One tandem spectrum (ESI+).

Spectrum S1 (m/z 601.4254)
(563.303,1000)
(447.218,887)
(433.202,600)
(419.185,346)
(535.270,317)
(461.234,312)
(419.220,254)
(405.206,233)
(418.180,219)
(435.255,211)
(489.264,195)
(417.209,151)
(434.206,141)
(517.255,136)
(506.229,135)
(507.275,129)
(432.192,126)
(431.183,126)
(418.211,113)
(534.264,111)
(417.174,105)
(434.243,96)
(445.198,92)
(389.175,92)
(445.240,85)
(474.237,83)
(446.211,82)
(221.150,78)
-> Ion formula probably C40H57O4+. This scan alone may not settle the call. Some main peaks are unassigned, so the spectrum may be mixed. Retention 10.2 min.

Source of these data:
Source: Citrus sinensis
Instrument: maXis 4G
Study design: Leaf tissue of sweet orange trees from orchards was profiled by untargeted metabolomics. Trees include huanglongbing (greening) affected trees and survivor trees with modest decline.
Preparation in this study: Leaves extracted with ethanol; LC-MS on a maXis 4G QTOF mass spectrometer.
Extract: ethanol
Method: maXis 4G LC-MS
Material: leaf
Study: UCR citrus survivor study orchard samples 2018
